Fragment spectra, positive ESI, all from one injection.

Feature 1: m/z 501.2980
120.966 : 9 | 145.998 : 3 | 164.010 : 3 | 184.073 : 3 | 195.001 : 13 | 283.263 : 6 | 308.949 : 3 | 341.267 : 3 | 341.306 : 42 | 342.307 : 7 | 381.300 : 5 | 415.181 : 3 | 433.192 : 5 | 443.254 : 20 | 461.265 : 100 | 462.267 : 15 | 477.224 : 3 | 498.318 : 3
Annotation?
Formula candidates: C26H46O7P+ 0.21. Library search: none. tR 7.0 min.

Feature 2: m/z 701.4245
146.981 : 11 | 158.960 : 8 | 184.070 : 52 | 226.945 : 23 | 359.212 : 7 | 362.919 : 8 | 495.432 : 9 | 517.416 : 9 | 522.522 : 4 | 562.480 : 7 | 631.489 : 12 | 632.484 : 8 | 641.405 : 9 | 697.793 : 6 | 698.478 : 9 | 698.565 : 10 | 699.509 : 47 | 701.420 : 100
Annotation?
Mass differences fit C2H4O2 to 641.405. No confident formula. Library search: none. tR 10.2 min.

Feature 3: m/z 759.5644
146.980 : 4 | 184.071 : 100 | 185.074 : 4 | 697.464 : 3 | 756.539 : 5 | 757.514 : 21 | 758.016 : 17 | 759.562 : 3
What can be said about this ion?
Ion formula probably C41H80N2O8P+. Another ion of the same compound would help confirm this. tR 9.4 min.

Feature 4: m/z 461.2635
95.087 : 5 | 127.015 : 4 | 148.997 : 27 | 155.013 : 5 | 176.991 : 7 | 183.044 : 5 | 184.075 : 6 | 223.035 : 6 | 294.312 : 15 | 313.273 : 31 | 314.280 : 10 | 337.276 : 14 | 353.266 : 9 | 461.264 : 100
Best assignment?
Tentatively CCCCCCCCCCCCCCCC(=O)OCC(O)COP(=O)(O)OCC or a related isomer (C21H43O7P, [M+Na]+). Class: Glycerophospholipids. Confidence 0.66. tR 7.3 min.
Chance of each structure for C21H43O7P [M+Na]+: CCCCCCCCCCCCCCCC(=O)OCC(O)COP(=O)(O)OCC (66%); something else (34%)
Peak assignments: 148.997: C2H7NaO4P+; 223.035: C5H13NaO6P+; 313.273: C19H37O3+; 353.266: C19H38NaO4+; 461.264: C21H43NaO7P+ precursor

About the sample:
Organism: Mus musculus
MS platform: impact
Preparation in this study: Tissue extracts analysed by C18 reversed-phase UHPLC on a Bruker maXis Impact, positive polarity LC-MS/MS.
Material: cervix
Method: C18 RP-UHPLC positive maXis Impact
Treatment: Candida colonization
